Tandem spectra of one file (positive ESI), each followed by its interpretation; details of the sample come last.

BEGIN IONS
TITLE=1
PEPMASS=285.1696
249.1853 100
121.1015 57 C9H13+ (C6H12O5 lost)
135.1171 43 C10H15+ (C5H10O5 lost)
109.1016 34 C8H13+ (C7H12O5 lost)
95.0861 33 C7H11+ (C8H14O5 lost)
107.0860 33 C8H11+ (C7H14O5 lost)
239.0855 29
171.0226 29
81.0706 26 C6H9+
133.1015 25 C10H13+ (C5H12O5 lost)
93.0705 25 C7H9+ (C8H16O5 lost)
231.1745 25
123.0808 23 C8H11O+ (C7H14O4 lost)
97.0654 21 C6H9O+ (C9H16O4 lost)
69.0707 18 C5H9+
99.0810 18 C6H11O+ (C9H14O4 lost)
147.1170 18 C11H15+ (C4H10O5 lost)
119.0859 18 C9H11+ (C6H14O5 lost)
137.0962 17 C9H13O+ (C6H12O4 lost)
203.1799 17
213.1640 16
149.1328 16 C11H17+ (C4H8O5 lost)
83.0862 15 C6H11+
151.1121 14 C10H15O+ (C5H10O4 lost)
67.0551 13 C5H7+
189.1641 13 C14H21+ (CH4O5 lost)
249.2210 13
113.0601 13 C6H9O2+ (C9H16O3 lost)
125.0965 13 C8H13O+ (C7H12O4 lost)
123.1172 13 C9H15+ (C6H10O5 lost)
183.0228 13
149.0965 12 C10H13O+ (C5H12O4 lost)
221.1537 12 C14H21O2+ (CH2O2 + H2O lost)
127.0756 11 C7H11O2+ (C8H14O3 lost)
172.0066 11
101.0603 11 C5H9O2+ (C10H16O3 lost)
END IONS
Best ion formula, uncertain: C15H25O5+. Observed at 13.4 min.

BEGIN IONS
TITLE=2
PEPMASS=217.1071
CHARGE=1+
173.0813 100 C8H13O4+ (C2H4O lost)
155.0706 92 C8H11O3+ (C2H6O2 lost)
111.0446 68 C6H7O2+ (C4H10O3 lost)
217.1070 58 C10H17O5+ precursor
89.0604 17 C4H9O2+ (C6H8O3 lost)
69.0707 14 C5H9+ (C5H8O5 lost)
129.0551 13 C6H9O3+ (C4H8O2 lost)
83.0499 12 C5H7O+ (C5H10O4 lost)
111.1173 12 C8H15+ (C2H2O5 lost)
101.0604 12 C5H9O2+ (C5H8O3 lost)
199.0967 10 C10H15O4+ (H2O lost)
129.0701 7
55.0551 6 C4H7+ (C6H10O5 lost)
97.0653 6 C6H9O+ (C4H8O4 lost)
81.0706 5 C6H9+ (C4H8O5 lost)
107.0863 5 C8H11+ (C2H6O5 lost)
83.0863 5 C6H11+ (C4H6O5 lost)
95.0860 4 C7H11+ (C3H6O5 lost)
157.1011 4
109.1018 4 C8H13+ (C2H4O5 lost)
85.0655 4 C5H9O+ (C5H8O4 lost)
175.1120 4
135.1168 4
123.0810 4
124.0840 4
93.0706 3
145.1016 3
133.1013 3
171.1172 3
119.0860 3
67.0553 3
71.0865 3
199.0393 3
127.0760 3
111.0812 3
199.1127 2
END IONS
Tentatively Lactone G (AA-DEG), O=C1CCCCC(=O)OCCOCCO1 (C10H16O5, [M+H]+). Observed at 13.4 min.
Candidates for C10H16O5 [M+H]+, with the chance of each: Lactone G (AA-DEG), O=C1CCCCC(=O)OCCOCCO1 0.60; something else 0.40

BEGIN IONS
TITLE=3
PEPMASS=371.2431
285.0102 100
91.0581 89
73.0476 74
121.1016 49 C9H13+
123.1173 37 C9H15+
317.2112 36 C20H29O3+ (3 H2O lost)
95.0862 36 C7H11+
353.2487 32
109.1017 30 C8H13+
81.0706 29 C6H9+
181.1224 27 C11H17O2+ (C9H18O4 lost)
137.0964 27 C9H13O+
355.0704 26
123.0808 26 C8H11O+
107.0861 25 C8H11+
299.2010 23 C20H27O2+ (H8O4 lost)
125.0965 22 C8H13O+
135.1172 21 C10H15+
335.2261 20
127.0758 19 C7H11O2+
119.0859 18 C9H11+
135.0808 18 C9H11O+
153.0915 17 C9H13O2+
109.0650 17 C7H9O+
97.0654 17 C6H9O+
147.1171 16 C11H15+
93.0705 16 C7H9+
139.1119 16 C9H15O+
159.1170 16 C12H15+
133.1013 15 C10H13+
157.1015 15 C12H13+
111.0810 15 C7H11O+
289.2168 14 C19H29O2+ (CH6O4 lost)
99.0810 14 C6H11O+
145.1015 14 C11H13+
153.1278 13 C10H17O+
END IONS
Best ion formula, uncertain: C20H35O6+. Observed at 13.4 min.

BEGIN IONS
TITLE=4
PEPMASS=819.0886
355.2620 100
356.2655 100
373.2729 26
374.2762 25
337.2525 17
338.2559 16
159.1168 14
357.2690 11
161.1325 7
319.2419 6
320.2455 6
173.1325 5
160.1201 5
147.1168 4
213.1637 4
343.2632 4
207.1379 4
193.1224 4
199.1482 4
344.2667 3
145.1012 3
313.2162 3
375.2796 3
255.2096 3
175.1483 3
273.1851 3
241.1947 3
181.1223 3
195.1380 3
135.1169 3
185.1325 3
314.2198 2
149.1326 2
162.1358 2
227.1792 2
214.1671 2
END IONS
Small ions: 173.1325 C13H17+, 161.1325 C12H17+, 159.1168 C12H15+. Observed at 13.5 min.

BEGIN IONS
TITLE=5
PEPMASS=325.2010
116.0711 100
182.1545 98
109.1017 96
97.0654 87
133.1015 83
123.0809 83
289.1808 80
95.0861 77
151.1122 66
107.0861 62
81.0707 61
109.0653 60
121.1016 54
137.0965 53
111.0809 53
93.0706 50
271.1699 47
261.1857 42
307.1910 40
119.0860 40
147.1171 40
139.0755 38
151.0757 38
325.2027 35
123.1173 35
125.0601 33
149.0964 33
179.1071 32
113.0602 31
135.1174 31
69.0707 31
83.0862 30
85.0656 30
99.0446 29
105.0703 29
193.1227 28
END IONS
Losses from the precursor: H2O to 307.1910, 2 H2O to 289.1808, 3 H2O to 271.1699, CH2O2 + H2O to 261.1857. Small ions: 147.1171 C11H15+, 135.1174 C10H15+, 133.1015 C10H13+, 123.1173 C9H15+, 121.1016 C9H13+, 119.0860 C9H11+, 116.0711 C5H10NO2+, 113.0602 C6H9O2+, 111.0809 C7H11O+, 109.1017 C8H13+, 109.0653 C7H9O+, 107.0861 C8H11+, 105.0703 C8H9+, 99.0446 C5H7O2+, 97.0654 C6H9O+, 95.0861 C7H11+, 93.0706 C7H9+, 85.0656 C5H9O+, 83.0862 C6H11+, 81.0707 C6H9+, 69.0707 C5H9+. Observed at 13.5 min.

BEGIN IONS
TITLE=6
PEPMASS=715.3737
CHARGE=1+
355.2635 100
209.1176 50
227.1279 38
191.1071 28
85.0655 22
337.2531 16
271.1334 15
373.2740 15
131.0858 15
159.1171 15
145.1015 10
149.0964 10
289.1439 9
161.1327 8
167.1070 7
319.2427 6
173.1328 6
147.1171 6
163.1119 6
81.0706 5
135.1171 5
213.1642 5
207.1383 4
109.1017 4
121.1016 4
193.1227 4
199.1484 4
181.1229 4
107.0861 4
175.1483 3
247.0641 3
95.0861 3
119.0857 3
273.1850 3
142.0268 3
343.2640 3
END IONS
Ranked ion formulas (unconfirmed): C32H59O17+ 0.52. Top candidate: [M+H]+ of C32H58O17. Under C32H59O17+: fragment formulas: 373.2740 C24H37O3+, 355.2635 C24H35O2+, 337.2531 C24H33O+, 319.2427 C24H31+, 289.1439 C17H21O4+, 271.1334 C17H19O3+, 227.1279 C12H19O4+, 213.1642 C16H21+, 209.1176 C12H17O3+, 207.1383 C13H19O2+, 191.1071 C12H15O2+, 173.1328 C13H17+, 167.1070 C10H15O2+, 163.1119 C11H15O+, 161.1327 C12H17+, 159.1171 C12H15+, 149.0964 C10H13O+, 147.1171 C11H15+, 145.1015 C11H13+, 135.1171 C10H15+, 131.0858 C10H11+, 121.1016 C9H13+, 109.1017 C8H13+, 85.0655 C5H9O+, 81.0706 C6H9+. Observed at 13.5 min.

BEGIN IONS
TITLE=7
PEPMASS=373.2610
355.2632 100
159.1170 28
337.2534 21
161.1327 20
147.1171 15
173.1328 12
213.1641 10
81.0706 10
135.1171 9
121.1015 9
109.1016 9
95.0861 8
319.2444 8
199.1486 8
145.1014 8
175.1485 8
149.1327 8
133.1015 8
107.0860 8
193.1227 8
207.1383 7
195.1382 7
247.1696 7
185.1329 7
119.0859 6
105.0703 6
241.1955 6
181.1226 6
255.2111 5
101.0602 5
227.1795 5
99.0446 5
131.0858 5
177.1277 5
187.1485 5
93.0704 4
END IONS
Best ion formula, uncertain: C20H37O6+. This ion alone may not settle the call. Much of the strong signal is not assigned to this ion. Observed at 13.5 min.

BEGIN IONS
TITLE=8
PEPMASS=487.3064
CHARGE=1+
143.1070 100 C8H15O2+
149.0964 79 C10H13O+
95.0861 24 C7H11+
185.1331 22 C14H17+
161.1328 22 C12H17+
144.1104 22
187.1486 21 C14H19+
173.1328 19 C13H17+
119.0859 18 C9H11+
147.1173 18 C11H15+
121.1016 17 C9H13+
109.1017 16 C8H13+
133.1014 16 C10H13+
159.1171 15 C12H15+
107.0861 15 C8H11+
233.1536 13 C15H21O2+
81.0706 13 C6H9+
199.1484 12 C15H19+
145.1013 12 C11H13+
135.1171 12 C10H15+
175.1485 12 C13H19+
89.0604 11
219.1385 11 C14H19O2+
55.0552 11 C4H7+
149.1326 10 C11H17+
171.1169 10 C13H15+
177.1275 10 C12H17O+
231.1384 10 C15H19O2+
93.0706 9 C7H9+
191.1433 9 C13H19O+
183.1170 9 C14H15+
207.1387 9 C13H19O2+
157.1014 9 C12H13+
105.0703 9 C8H9+
423.2882 8
175.1122 8 C12H15O+
END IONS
Best ion formula, uncertain: C29H43O6+. Observed at 13.5 min.

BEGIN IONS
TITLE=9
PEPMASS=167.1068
149.1327 100
83.0862 37 C6H11+ (C4H4O2 lost)
69.0707 35 C5H9+ (C5H6O2 lost)
107.0860 34 C8H11+ (C2H4O2 lost)
93.0705 34 C7H9+ (C3H6O2 lost)
121.1015 30 C9H13+ (CH2O2 lost)
81.0706 26 C6H9+ (C4H6O2 lost)
95.0861 24 C7H11+ (C3H4O2 lost)
109.1016 21 C8H13+ (C2H2O2 lost)
111.0809 19 C7H11O+ (C3H4O lost)
123.1172 14 C9H15+ (CO2 lost)
97.0654 13 C6H9O+ (C4H6O lost)
67.0551 10 C5H7+ (C5H8O2 lost)
55.0552 10 C4H7+ (C6H8O2 lost)
71.0499 9 C4H7O+ (C6H8O lost)
97.1017 7 C7H13+ (C3H2O2 lost)
79.0550 6 C6H7+ (C4H8O2 lost)
57.0344 6 C3H5O+ (C7H10O lost)
125.0964 6 C8H13O+ (C2H2O lost)
85.0654 5 C5H9O+ (C5H6O lost)
83.0498 5 C5H7O+ (C5H8O lost)
167.1069 5 C10H15O2+ precursor
109.0654 4
139.1120 4
111.0447 3
57.0708 3
149.0982 3
150.1361 2
91.0548 2
121.0650 2
149.0453 1
105.0703 1
69.0343 1
95.0496 1
125.1329 1
59.0501 1
END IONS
The ion is C10H15O2+. Observed at 13.6 min.

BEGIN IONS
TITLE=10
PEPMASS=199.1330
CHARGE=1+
140.0471 100
135.1172 90 C10H15+ (CH2O2 + H2O lost)
181.1228 89 C11H17O2+ (H2O lost)
121.1016 74 C9H13+ (C2H6O3 lost)
123.0808 68 C8H11O+ (C3H8O2 lost)
69.0708 57 C5H9+ (C6H10O3 lost)
93.0705 38 C7H9+ (C4H10O3 lost)
95.0862 36 C7H11+ (C4H8O3 lost)
163.1120 35 C11H15O+ (2 H2O lost)
153.1277 35 C10H17O+ (CH2O2 lost)
85.0655 33 C5H9O+ (C6H10O2 lost)
107.0861 32 C8H11+ (C3H8O3 lost)
139.1121 32 C9H15O+ (C2H4O2 lost)
111.1174 31 C8H15+ (C3H4O3 lost)
81.0706 28 C6H9+ (C5H10O3 lost)
83.0862 27 C6H11+ (C5H8O3 lost)
95.0498 27 C6H7O+ (C5H12O2 lost)
57.0709 25 C4H9+ (C7H10O3 lost)
155.0707 24 C8H11O3+ (C3H8 lost)
57.0345 23 C3H5O+ (C8H14O2 lost)
123.0445 22
97.0654 21 C6H9O+ (C5H10O2 lost)
79.0550 17 C6H7+ (C5H12O3 lost)
109.1017 17 C8H13+ (C3H6O3 lost)
111.0808 16 C7H11O+ (C4H8O2 lost)
163.1484 15
97.1017 15 C7H13+ (C4H6O3 lost)
125.0965 14 C8H13O+ (C3H6O2 lost)
55.0551 12 C4H7+ (C7H12O3 lost)
99.0811 11 C6H11O+ (C5H8O2 lost)
139.0759 11 C8H11O2+ (C3H8O lost)
181.1578 10
71.0499 10 C4H7O+ (C7H12O2 lost)
67.0551 9 C5H7+ (C6H12O3 lost)
123.1172 9 C9H15+ (C2H4O3 lost)
71.0863 8 C5H11+ (C6H8O3 lost)
END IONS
C11H19O3+; most likely C11H18O3 as [M+H]+. No structure assigned. Observed at 13.6 min.

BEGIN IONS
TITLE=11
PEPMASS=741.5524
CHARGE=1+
279.2323 100 C18H31O2+
81.0706 17 C6H9+
95.0861 16 C7H11+
280.2358 16
261.2218 14 C18H29O+
113.0966 14 C7H13O+
123.1172 13 C9H15+
297.2430 12 C18H33O3+
109.1017 10 C8H13+
137.1328 10 C10H17+
149.1328 9 C11H17+
243.2112 8 C18H27+
195.1384 8 C12H19O2+
67.0551 8 C5H7+
85.1019 5 C6H13+
133.1015 5 C10H13+
147.1170 4 C11H15+
151.1485 4 C11H19+
99.0810 4
209.1541 4
121.1015 4
173.1328 4
281.2391 4
141.1277 3
135.1172 3
167.1435 3
161.1327 3
177.1277 3
165.1278 3
159.1170 3
83.0862 3
97.1017 3
223.1696 3
179.1435 3
163.1485 2
151.1121 2
END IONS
Best ion formula, uncertain: C42H77O10+. Observed at 13.6 min.

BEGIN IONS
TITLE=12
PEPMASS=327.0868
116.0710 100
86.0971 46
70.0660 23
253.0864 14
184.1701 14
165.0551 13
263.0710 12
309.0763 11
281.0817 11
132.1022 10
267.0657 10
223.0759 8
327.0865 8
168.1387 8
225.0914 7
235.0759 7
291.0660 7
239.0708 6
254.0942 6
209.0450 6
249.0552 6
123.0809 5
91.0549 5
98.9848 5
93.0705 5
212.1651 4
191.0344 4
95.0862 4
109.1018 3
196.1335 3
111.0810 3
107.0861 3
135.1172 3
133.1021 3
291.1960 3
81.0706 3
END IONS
Losses from the precursor: H2O to 309.0763, CH2O2 to 281.0817, CH2O2 + H2O to 263.0710, C2H2O3 to 253.0864. Small ions: 116.0710 C5H10NO2+, 86.0971 C5H12N+, 70.0660 C4H8N+. Ranked ion formulas (unconfirmed): C10H19N2O8S+ 0.48. Observed at 13.6 min.

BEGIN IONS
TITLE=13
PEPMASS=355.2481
159.1171 100 C12H15+ (C8H20O5 lost)
95.0861 89 C7H11+
81.0706 89 C6H9+
209.1904 78 C14H25O+ (C6H10O4 lost)
337.2487 72
107.0860 69 C8H11+
109.1016 67 C8H13+
123.1172 60 C9H15+
149.1328 58 C11H17+
121.1016 57 C9H13+
161.1327 57 C12H17+ (C8H18O5 lost)
135.1171 54 C10H15+
135.0807 54 C9H11O+
147.1171 53 C11H15+
319.2343 49
153.0913 46 C9H13O2+
145.1014 45 C11H13+
213.1643 42
173.1328 41 C13H17+ (C7H18O5 lost)
93.0705 38 C7H9+
83.0862 38 C6H11+
199.1486 37
123.0808 37 C8H11O+
272.1730 35
133.1015 35 C10H13+
105.0704 34 C8H9+
111.0809 34 C7H11O+
119.0859 33 C9H11+
175.1485 32 C13H19+ (C7H16O5 lost)
125.0965 32 C8H13O+
69.0707 31 C5H9+
254.1627 30
185.1330 27 C14H17+ (C6H18O5 lost)
273.1804 27
191.1798 25 C14H23+ (C6H12O5 lost)
85.0655 25 C5H9O+
END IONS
Best ion formula, uncertain: C20H35O5+. Observed at 13.7 min.

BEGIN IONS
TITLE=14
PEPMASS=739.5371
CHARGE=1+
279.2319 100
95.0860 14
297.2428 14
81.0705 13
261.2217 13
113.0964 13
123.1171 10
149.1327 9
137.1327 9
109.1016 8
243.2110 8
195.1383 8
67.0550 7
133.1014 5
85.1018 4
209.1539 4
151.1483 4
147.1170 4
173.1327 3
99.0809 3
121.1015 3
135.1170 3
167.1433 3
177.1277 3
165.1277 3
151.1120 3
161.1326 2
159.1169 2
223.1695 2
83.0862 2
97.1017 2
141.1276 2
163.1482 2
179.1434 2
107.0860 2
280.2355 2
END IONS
Ranked ion formulas (unconfirmed): C42H75O10+ 0.62; C41H76N2O7P+ 0.10. Top candidate: [M+H]+ of C42H74O10. Under C42H75O10+: peaks explained: 297.2428 C18H33O3+, 279.2319 C18H31O2+, 261.2217 C18H29O+, 243.2110 C18H27+, 195.1383 C12H19O2+, 149.1327 C11H17+, 137.1327 C10H17+, 133.1014 C10H13+, 123.1171 C9H15+, 113.0964 C7H13O+, 109.1016 C8H13+, 95.0860 C7H11+, 85.1018 C6H13+, 81.0705 C6H9+, 67.0550 C5H7+. Observed at 13.7 min.

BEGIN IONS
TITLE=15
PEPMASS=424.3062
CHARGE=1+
353.2481 100 C24H33O2+ (H9NO3 lost)
335.2376 60 C24H31O+ (H11NO4 lost)
271.1699 36
371.2588 32 C24H35O3+ (2 H2O + NH3 lost)
317.2272 25
245.1541 23
253.1592 19
235.1486 12
297.1857 9
227.1435 8 C16H19O+ (C8H23NO4 lost)
285.1857 7
389.2697 7 C24H37O4+ (H2O + NH3 lost)
209.1330 6 C16H17+
311.2017 5 C21H27O2+ (C3H15NO3 lost)
225.1641 5 C17H21+ (C7H21NO5 lost)
95.0862 5 C7H11+
354.2515 4
199.1486 3
145.1016 3
121.1016 3
211.1487 3
157.1015 3
193.1228 3
185.1329 2
243.1384 2
83.0863 2
259.1700 2
307.2432 2
143.0859 2
197.1330 2
336.2412 2
183.1174 2
85.0655 2
195.1386 2
267.1749 2
249.1645 2
END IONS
Tentatively 7-Ketodeoxycholic acid, CC(CCC(=O)O)C1CCC2C3C(=O)CC4CC(O)CCC4(C)C3CC(O)C12C (C24H38O5, [M+NH4]+). Likely class: Steroids and steroid derivatives. Observed at 13.7 min.
Candidates for C24H38O5 [M+NH4]+, with the chance of each: 7-Ketodeoxycholic acid, CC(CCC(=O)O)C1CCC2C3C(=O)CC4CC(O)CCC4(C)C3CC(O)C12C 0.67; something else 0.33

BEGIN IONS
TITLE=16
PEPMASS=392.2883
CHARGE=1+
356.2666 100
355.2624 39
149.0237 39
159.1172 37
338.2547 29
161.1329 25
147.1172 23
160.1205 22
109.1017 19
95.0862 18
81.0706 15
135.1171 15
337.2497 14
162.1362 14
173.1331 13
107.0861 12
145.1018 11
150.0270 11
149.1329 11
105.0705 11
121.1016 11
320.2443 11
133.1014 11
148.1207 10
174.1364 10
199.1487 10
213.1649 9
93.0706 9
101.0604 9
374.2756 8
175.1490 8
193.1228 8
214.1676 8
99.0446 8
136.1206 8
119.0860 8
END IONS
C24H39O4+; most likely C24H38O4 as [M+H]+. No structure assigned. The selected precursor is its M+1 isotope peak. Observed at 13.7 min.

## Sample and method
Source given for the study: C57BL/6
Mass spectrometer: Q-Exactive
Study design: Fecal samples of C57BL/6 mice exposed to cadmium or arsenic in drinking water for two weeks, with controls.
Method: nanoLC Q-Exactive positive DDA
Title: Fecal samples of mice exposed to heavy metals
